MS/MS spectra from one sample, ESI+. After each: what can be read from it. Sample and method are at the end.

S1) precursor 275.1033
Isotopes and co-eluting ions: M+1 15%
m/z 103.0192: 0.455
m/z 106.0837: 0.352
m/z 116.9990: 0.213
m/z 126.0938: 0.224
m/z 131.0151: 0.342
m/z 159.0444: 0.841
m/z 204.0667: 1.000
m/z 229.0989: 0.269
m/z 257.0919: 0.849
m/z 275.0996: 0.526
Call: Losses from the precursor: H2O to 257.0919. No formula scored well. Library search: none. RT 7.0 min. CE 20.

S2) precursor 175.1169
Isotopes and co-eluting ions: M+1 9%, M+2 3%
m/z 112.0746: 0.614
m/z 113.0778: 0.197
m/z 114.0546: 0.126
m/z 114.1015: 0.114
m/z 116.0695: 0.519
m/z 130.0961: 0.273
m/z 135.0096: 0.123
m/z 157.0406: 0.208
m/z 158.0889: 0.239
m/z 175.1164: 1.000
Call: Losses from the precursor: NH3 to 158.0889, CH3NO to 130.0961. Fragments with one fitting formula: 130.0961 C5H12N3O+, 116.0695 C5H10NO2+, 114.1015 C5H12N3+. No formula scored well. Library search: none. RT 7.1 min. CE 12.

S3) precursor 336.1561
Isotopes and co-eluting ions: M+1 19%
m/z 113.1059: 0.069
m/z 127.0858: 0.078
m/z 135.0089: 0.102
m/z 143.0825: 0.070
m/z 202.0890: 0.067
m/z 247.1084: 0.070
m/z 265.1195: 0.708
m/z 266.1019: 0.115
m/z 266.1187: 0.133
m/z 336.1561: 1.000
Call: Fragments with one fitting formula: 113.1059 C6H13N2+. Formula candidates: C15H23N5O2P+ (56% of fragment height). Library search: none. RT 6.9 min. CE 24.

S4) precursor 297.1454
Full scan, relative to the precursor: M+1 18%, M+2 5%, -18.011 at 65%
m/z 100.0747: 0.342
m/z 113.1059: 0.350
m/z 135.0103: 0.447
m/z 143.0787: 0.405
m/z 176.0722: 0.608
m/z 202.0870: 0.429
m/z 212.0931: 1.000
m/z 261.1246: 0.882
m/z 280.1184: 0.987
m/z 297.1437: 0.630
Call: Losses from the precursor: NH3 to 280.1184, 2 H2O to 261.1246. Formula candidates: C11H25N2O5S+ (57% of fragment height). The first would be C11H24N2O5S as [M+H]+. If C11H25N2O5S+: main product ions: 280.1184 C11H22NO5S+, 261.1246 C11H21N2O3S+, 212.0931 C7H18NO4S+, 202.0870 C9H16NO2S+, 176.0722 C7H14NO2S+, 135.0103 C4H7O3S+, 113.1059 C6H13N2+, 100.0747 C5H10NO+. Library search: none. RT 7.0 min. CE 21.

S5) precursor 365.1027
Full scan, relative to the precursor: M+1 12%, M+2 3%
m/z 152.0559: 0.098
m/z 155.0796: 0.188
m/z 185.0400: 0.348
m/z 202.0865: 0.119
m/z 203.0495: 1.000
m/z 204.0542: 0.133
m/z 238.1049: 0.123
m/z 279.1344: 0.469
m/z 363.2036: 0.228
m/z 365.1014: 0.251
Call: Best ion formula, uncertain: C12H22NaO11+. (p = 0.90). RT 7.0 min. CE 27.
Peaks:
185.0400 C6H10NaO5+
203.0495 C6H12NaO6+
365.1014 C12H22NaO11+ precursor

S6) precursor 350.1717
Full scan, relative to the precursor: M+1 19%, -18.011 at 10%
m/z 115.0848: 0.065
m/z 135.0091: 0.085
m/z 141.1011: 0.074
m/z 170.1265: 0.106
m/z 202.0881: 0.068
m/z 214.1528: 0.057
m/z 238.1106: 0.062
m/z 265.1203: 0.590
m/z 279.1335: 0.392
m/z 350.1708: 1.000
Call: Probably not a sample metabolite as such: iron adduct ion, FeC15H34O5+. (p = 0.57). RT 7.0 min. CE 26.

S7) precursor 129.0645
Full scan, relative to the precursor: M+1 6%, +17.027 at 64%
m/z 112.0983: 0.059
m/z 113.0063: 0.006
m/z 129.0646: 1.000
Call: Best ion formula, uncertain: C5H9N2O2+. This scan alone may not settle the call. RT 7.0 min. CE 8.

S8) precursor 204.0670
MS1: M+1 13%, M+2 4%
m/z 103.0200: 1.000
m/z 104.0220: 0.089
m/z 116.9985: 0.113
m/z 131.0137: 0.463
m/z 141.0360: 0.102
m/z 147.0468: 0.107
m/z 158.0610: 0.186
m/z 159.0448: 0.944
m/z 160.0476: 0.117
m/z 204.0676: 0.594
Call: Losses from the precursor: CH3NO to 159.0448, CH2O2 to 158.0610. No formula scored well. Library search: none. RT 7.0 min. CE 14.

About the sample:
Species: Homo sapiens
Instrument: Agilent 6550 QTOF
Run details: material: follicular fluid; clinical group: unexplained infertility; method: HILIC positive mode; fertility status: UI; sample source: Follicular fluid
Data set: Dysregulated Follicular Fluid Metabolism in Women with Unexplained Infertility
